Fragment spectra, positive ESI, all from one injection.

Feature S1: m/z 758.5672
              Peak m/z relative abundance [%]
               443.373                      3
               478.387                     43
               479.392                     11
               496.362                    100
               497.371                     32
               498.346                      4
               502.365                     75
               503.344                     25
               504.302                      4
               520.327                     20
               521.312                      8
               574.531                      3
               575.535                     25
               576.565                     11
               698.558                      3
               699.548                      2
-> Ion formula probably C42H81NO8P+. A better scan would help confirm this. Elutes at 13.2 min.

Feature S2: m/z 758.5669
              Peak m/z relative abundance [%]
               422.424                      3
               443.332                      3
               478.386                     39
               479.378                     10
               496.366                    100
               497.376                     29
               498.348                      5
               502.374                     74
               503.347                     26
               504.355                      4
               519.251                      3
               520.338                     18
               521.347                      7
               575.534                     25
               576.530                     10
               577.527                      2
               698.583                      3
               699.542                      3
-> Ion formula probably C42H81NO8P+. A better scan would help confirm this. Elutes at 13.4 min.

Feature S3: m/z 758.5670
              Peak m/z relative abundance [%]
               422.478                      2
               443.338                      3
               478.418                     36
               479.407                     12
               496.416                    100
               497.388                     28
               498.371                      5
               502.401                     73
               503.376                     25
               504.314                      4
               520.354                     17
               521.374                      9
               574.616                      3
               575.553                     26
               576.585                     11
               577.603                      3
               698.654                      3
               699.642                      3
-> A weak lead: PC 34:2, C42H80NO8P, [M+H]+. A better scan would help confirm this. Estimated probability 0.56. Elutes at 13.3 min.
Fragment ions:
m/z 575.553 C35H76O3P+
m/z 502.401 C28H57NO4P+
m/z 498.371 C28H53NO4P+
m/z 496.416 C26H59NO5P+
m/z 479.407 C30H55O4+

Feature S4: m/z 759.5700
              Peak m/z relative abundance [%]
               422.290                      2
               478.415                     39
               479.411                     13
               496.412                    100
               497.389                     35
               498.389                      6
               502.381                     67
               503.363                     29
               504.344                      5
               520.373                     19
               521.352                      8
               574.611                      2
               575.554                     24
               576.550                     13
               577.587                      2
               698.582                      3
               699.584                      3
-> Ion formula probably C42H81NO8P+. The selected precursor is its M+1 isotope peak. Estimated probability 0.61. Elutes at 13.3 min.

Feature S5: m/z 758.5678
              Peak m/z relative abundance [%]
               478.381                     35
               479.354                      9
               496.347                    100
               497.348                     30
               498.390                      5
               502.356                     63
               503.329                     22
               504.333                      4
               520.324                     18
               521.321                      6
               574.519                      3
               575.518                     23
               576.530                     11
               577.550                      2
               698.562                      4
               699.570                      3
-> Ion formula probably C42H81NO8P+. A better scan would help confirm this. Some main peaks are unassigned, so the spectrum may be mixed. Elutes at 13.1 min.

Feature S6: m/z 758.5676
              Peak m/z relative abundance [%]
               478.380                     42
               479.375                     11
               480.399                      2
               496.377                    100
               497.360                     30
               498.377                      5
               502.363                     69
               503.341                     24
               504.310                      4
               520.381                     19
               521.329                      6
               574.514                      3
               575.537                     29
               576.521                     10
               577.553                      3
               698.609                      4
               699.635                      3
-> A weak lead: PC 34:2, C42H80NO8P, [M+H]+. A better scan would help confirm this. Estimated probability 0.55. Elutes at 13.2 min.
Fragment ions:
m/z 575.537 C38H71O3+
m/z 502.363 C27H53NO5P+
m/z 497.360 C25H54O7P+
m/z 496.377 C25H55NO6P+
m/z 479.375 C29H51O5+

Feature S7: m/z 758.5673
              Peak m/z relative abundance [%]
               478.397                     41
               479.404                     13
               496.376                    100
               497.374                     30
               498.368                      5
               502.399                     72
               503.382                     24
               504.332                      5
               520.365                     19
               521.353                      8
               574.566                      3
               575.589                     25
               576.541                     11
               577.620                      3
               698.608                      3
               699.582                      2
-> A weak lead: PC 34:2, C42H80NO8P, [M+H]+. A better scan would help confirm this. Estimated probability 0.55. Elutes at 13.3 min.
Fragment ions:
m/z 502.399 C28H57NO4P+
m/z 498.368 C28H53NO4P+
m/z 497.374 C29H54O4P+
m/z 496.376 C25H55NO6P+
m/z 478.397 C26H57NO4P+

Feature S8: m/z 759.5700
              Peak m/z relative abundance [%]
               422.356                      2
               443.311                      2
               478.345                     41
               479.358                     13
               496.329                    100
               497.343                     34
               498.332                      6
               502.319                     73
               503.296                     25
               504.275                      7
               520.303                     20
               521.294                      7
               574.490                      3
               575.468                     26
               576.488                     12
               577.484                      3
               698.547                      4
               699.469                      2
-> Ion formula probably C42H81NO8P+. The selected precursor is its M+1 isotope peak. Elutes at 13.3 min.

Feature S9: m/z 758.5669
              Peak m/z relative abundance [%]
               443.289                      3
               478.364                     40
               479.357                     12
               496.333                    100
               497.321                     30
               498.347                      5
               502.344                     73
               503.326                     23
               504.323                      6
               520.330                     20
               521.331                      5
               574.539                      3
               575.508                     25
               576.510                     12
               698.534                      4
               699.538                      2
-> Ion formula probably C42H81NO8P+. A better scan would help confirm this. Estimated probability 0.56. Elutes at 13.3 min.
Fragment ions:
m/z 575.508 C37H67O4+
m/z 497.321 C24H50O8P+
m/z 478.364 C25H53NO5P+

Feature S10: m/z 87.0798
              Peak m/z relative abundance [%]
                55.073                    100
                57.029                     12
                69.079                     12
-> Composition C5H11O+; not identified further. A better scan would help confirm this. Some main peaks are unassigned, so the spectrum may be mixed. Elutes at 13.3 min.

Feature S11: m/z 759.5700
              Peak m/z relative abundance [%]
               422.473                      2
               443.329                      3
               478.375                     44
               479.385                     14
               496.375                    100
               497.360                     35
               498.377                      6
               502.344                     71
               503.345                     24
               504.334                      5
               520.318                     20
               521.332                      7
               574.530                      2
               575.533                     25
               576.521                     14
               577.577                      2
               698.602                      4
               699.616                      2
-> Ion formula probably C42H81NO8P+. The selected precursor is its M+1 isotope peak. Estimated probability 0.75. Elutes at 13.2 min.

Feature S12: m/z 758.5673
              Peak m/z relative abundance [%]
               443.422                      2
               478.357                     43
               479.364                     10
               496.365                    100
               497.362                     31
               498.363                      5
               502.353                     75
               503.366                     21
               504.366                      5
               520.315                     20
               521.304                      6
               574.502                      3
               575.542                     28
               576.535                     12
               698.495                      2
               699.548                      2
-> Ion formula probably C42H81NO8P+. A better scan would help confirm this. Estimated probability 0.77. Elutes at 13.2 min.
Fragment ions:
m/z 576.535 C37H70NO3+
m/z 575.542 C38H71O3+
m/z 502.353 C23H53NO8P+
m/z 497.362 C25H54O7P+
m/z 479.364 C29H52O3P+

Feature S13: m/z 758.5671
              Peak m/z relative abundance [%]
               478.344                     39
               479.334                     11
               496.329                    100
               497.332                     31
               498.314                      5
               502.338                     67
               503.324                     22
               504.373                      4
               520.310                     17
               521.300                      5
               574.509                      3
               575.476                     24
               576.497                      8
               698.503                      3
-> Ion formula probably C42H81NO8P+. A better scan would help confirm this. Elutes at 13.3 min.

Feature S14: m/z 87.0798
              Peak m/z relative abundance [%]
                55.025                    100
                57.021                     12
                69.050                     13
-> Ion formula probably C5H11O+. A better scan would help confirm this. Some main peaks are unassigned, so the spectrum may be mixed. Elutes at 13.3 min.

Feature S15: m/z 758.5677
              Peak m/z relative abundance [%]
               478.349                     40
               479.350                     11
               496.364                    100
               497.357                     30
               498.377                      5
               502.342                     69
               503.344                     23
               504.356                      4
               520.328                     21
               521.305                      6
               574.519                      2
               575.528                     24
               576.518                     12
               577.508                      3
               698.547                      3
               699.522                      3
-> Ion formula probably C42H81NO8P+. A better scan would help confirm this. Elutes at 13.2 min.

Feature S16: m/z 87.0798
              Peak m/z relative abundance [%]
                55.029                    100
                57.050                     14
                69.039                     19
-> Ion formula probably C5H11O+. A better scan would help confirm this. Some main peaks are unassigned, so the spectrum may be mixed. Elutes at 13.4 min.

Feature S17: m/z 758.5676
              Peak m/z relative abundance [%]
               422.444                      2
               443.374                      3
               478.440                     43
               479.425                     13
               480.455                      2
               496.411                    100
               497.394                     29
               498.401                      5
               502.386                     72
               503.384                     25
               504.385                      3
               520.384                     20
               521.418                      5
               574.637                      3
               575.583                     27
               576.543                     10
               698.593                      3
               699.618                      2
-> Ion formula probably C42H81NO8P+. A better scan would help confirm this. Estimated probability 0.67. Elutes at 13.2 min.
Fragment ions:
m/z 576.543 C34H75NO3P+
m/z 521.418 C32H57O5+
m/z 503.384 C28H56O5P+
m/z 497.394 C26H58O6P+
m/z 496.411 C26H59NO5P+
m/z 478.440 C27H61NO3P+

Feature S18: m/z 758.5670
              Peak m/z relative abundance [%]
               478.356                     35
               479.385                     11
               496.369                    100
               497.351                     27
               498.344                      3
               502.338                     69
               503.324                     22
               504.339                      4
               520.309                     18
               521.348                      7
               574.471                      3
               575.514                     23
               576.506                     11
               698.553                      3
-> Ion formula probably C42H81NO8P+. Estimated probability 0.71. Elutes at 13.3 min.
Fragment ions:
m/z 479.385 C26H56O5P+
m/z 478.356 C28H48NO5+

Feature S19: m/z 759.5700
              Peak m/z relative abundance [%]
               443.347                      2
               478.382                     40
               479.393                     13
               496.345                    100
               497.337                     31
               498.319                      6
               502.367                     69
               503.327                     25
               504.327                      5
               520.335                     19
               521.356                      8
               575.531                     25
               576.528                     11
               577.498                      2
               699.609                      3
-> Ion formula probably C42H81NO8P+. The selected precursor is its M+1 isotope peak. Estimated probability 0.62. Elutes at 13.2 min.

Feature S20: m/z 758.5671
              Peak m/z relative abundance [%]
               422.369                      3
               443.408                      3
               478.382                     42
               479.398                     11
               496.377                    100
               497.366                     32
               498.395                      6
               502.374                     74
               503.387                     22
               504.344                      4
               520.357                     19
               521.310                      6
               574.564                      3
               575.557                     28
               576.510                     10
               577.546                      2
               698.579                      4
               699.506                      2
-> A weak lead: PC 34:2, C42H80NO8P, [M+H]+. A better scan would help confirm this. Estimated probability 0.57. Elutes at 13.3 min.
Fragment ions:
m/z 575.557 C35H76O3P+
m/z 504.344 C26H51NO6P+
m/z 503.387 C28H56O5P+
m/z 498.395 C25H57NO6P+
m/z 496.377 C25H55NO6P+

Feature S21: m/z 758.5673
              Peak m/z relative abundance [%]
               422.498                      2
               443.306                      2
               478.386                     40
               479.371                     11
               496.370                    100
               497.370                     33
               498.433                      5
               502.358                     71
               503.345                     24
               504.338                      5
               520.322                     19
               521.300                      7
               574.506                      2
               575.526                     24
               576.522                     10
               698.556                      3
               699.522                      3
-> Ion formula probably C42H81NO8P+. A better scan would help confirm this. Elutes at 13.3 min.

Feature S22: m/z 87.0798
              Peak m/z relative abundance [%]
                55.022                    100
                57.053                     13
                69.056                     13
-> Ion formula probably C5H11O+. A better scan would help confirm this. Some main peaks are unassigned, so the spectrum may be mixed. Elutes at 13.3 min.

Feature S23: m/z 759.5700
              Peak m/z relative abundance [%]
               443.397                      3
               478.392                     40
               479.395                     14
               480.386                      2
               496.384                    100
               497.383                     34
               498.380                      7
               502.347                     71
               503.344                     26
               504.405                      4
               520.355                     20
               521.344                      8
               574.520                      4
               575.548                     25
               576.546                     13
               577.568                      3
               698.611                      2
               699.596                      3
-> Ion formula probably C42H81NO8P+. The selected precursor is its M+1 isotope peak. Elutes at 13.2 min.

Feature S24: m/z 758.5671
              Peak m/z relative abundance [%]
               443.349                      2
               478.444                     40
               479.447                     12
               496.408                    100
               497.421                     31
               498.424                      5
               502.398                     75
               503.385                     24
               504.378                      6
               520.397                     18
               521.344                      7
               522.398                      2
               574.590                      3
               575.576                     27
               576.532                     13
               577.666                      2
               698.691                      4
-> Ion formula probably C42H81NO8P+. A better scan would help confirm this. Estimated probability 0.69. Elutes at 13.4 min.
Fragment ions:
m/z 575.576 C39H75O2+
m/z 504.378 C27H55NO5P+
m/z 503.385 C28H56O5P+
m/z 502.398 C28H57NO4P+
m/z 497.421 C30H57O5+
m/z 496.408 C26H59NO5P+

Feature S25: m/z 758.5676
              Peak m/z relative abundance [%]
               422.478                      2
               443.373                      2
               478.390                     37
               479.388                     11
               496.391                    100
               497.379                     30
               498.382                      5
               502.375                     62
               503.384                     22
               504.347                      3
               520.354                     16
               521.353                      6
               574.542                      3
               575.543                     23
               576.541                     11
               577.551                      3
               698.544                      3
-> Likely the lipid PC 34:2 (C42H80NO8P, [M+H]+). A better scan would help confirm this. Estimated probability 0.81. Elutes at 13.2 min.
Fragment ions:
m/z 575.543 C38H71O3+
m/z 503.384 C28H56O5P+
m/z 496.391 C29H55NO3P+
m/z 479.388 C26H56O5P+
m/z 478.390 C29H52NO4+

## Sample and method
Organism or sample type: Homo sapiens
Acquired on: LTQ Orbitrap Velos (Thermo Scientific)
Study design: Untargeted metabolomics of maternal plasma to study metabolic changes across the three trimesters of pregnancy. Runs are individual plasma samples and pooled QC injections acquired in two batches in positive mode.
This injection: material: maternal plasma
Data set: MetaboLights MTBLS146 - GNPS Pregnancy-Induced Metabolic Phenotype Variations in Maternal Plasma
